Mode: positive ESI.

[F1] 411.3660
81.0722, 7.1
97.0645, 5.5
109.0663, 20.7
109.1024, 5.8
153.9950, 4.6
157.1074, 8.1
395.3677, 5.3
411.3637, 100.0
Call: Likely formula C29H46O ([M+H]+, ion C29H47O+). Class: Steroids and steroid derivatives. This scan alone may not settle the call. (p = 0.71). Retention time: 10.7 min.
Chance of each structure for C29H46O [M+H]+: 4,4-Dimethylcholesta-8,14,24-trienol, CC(C)=CCCC(C)C1CC=C2C3=C(CCC21C)C1(C)CCC(O)C(C)(C)C1CC3, p=28%; CCC(C=CC(C)C1CCC2C3CC(=O)C45CC4CCC5(C)C3CCC12C)C(C)C, p=6%; CCC(C=CC(C)C1CCC2C3CC(=O)C4=CCCCC4(C)C3CCC12C)C(C)C, p=5%; not listed, p=61%

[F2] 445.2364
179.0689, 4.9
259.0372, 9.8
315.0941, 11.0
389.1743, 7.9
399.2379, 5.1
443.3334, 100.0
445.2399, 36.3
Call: Assigned ions: 389.1743 C16H31NaO7P+, 315.0941 C12H21NaO6P+, 259.0372 C8H13NaO6P+. Best ion formula, uncertain: C20H39NaO7P+. Some main peaks are unassigned, so the spectrum may be mixed. Retention time: 11.7 min.

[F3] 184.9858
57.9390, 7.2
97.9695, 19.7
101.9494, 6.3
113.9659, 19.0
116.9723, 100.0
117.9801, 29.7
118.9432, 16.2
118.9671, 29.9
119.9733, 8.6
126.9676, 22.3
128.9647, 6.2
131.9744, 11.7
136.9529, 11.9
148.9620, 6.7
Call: Reads as inorganic or metal-containing ion. (p = 0.80). Retention time: 12.2 min.

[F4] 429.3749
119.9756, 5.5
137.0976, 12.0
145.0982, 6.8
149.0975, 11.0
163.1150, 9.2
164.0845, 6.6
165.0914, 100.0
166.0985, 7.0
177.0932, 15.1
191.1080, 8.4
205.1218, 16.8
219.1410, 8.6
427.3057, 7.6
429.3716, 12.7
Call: Fragments: 205.1218 C13H17O2+, 177.0932 C11H13O2+, 165.0914 C10H13O2+. Likely formula C29H48O2 ([M+H]+, ion C29H49O2+). Class: Prenol lipids. (p = 0.72). Retention time: 10.7 min.
Chance of each structure for C29H48O2 [M+H]+: C=C(C)CCCC(C)CCCC(C)CCCC1(C)CCc2c(C)c(O)c(C)c(C)c2O1, p=30%; C=C(C)C(CCC(C)CCCC(C)C)CCC1(C)CCc2c(C)c(O)c(C)c(C)c2O1, p=3%; not listed, p=67%

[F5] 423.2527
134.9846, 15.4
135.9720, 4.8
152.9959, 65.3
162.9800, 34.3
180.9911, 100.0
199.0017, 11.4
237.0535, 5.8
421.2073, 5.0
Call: [M+H]+ of C20H39O7P; best candidate, uncertain: dibutyl 2-dibutoxyphosphorylbutanedioate, CCCCOC(=O)CC(C(=O)OCCCC)P(=O)(OCCCC)OCCCC. This scan alone may not settle the call. (p = 0.58). Retention time: 11.0 min.
Chance of each structure for C20H39O7P [M+H]+: dibutyl 2-dibutoxyphosphorylbutanedioate, CCCCOC(=O)CC(C(=O)OCCCC)P(=O)(OCCCC)OCCCC, p=58%; not listed, p=42%

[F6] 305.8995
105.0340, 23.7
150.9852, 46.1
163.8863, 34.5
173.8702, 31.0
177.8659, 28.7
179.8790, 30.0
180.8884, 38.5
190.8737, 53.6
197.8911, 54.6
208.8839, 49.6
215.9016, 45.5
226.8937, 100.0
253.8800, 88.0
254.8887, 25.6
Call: Reads as inorganic or metal-containing ion. (p = 0.80). Retention time: 12.4 min.

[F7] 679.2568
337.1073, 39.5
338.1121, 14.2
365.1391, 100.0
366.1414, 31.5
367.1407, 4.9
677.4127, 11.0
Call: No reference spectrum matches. Tentative formulas, best first: C33H43O15+ 0.16. Retention time: 11.1 min.

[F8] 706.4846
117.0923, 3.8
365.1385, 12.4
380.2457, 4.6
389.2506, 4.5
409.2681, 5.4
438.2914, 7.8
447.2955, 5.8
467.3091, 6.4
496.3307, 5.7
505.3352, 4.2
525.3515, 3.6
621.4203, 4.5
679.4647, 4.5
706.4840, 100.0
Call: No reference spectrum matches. Tentative formulas, best first: C40H69NO7P+ 0.20. Retention time: 11.8 min.

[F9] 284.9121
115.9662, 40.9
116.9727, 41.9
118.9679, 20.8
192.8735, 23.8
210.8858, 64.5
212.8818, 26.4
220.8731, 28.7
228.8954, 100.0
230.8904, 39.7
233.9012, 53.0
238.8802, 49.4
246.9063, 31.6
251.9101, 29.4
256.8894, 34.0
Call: Reads as inorganic or metal-containing ion. (p = 0.80). Retention time: 10.9 min.

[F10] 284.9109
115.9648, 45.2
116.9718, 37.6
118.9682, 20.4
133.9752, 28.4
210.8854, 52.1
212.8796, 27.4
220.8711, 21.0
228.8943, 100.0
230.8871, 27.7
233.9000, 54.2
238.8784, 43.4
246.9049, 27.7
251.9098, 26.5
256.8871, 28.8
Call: Reads as inorganic or metal-containing ion. (p = 0.80). Retention time: 12.0 min.

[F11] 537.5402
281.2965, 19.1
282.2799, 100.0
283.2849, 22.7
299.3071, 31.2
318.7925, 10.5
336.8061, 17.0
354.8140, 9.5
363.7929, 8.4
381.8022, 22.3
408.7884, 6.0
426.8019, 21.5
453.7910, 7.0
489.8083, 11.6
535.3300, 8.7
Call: Assigned ions: 299.3071 C18H39N2O+, 282.2799 C18H36NO+, 281.2965 C18H37N2+. Tentatively N-[2-(hexadecanoylamino)ethyl]hexadecanamide, CCCCCCCCCCCCCCCC(=O)NCCNC(=O)CCCCCCCCCCCCCCC or a related isomer (C34H68N2O2, [M+H]+). Class: Fatty Acyls. (p = 0.66). Retention time: 11.3 min.
Chance of each structure for C34H68N2O2 [M+H]+: N-[2-(hexadecanoylamino)ethyl]hexadecanamide, CCCCCCCCCCCCCCCC(=O)NCCNC(=O)CCCCCCCCCCCCCCC, p=66%; not listed, p=34%

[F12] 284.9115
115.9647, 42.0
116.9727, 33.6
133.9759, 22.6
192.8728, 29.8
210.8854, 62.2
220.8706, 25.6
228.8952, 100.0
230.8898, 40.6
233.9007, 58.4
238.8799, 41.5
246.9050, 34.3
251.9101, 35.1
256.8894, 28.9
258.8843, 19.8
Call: Reads as inorganic or metal-containing ion. (p = 0.80). Retention time: 11.5 min.

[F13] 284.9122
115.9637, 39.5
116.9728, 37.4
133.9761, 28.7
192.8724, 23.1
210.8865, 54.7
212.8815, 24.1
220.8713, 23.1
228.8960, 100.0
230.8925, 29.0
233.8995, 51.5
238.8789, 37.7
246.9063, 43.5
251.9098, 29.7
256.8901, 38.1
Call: Reads as inorganic or metal-containing ion. (p = 0.80). Retention time: 10.4 min.

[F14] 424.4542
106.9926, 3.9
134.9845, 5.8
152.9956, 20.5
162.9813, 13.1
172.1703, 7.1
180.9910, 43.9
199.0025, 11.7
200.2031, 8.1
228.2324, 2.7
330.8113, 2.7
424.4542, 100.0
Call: Best ion formula, uncertain: C28H58NO+. This scan alone may not settle the call. Retention time: 10.9 min.

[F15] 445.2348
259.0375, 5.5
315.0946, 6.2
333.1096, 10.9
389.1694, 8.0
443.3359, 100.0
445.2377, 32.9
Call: Assigned ions: 389.1694 C16H31NaO7P+, 333.1096 C12H23NaO7P+, 315.0946 C12H21NaO6P+. Best ion formula, uncertain: C20H39NaO7P+. Some main peaks are unassigned, so the spectrum may be mixed. Retention time: 11.7 min.

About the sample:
Organism or sample type: Homo sapiens
Instrument: maXis
Preparation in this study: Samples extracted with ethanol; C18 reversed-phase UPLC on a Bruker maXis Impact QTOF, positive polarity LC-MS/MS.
Clinical group: healthy late preterm infant
Method: C18 RP-UPLC maXis Impact positive mode
Material: skin swab
Accession: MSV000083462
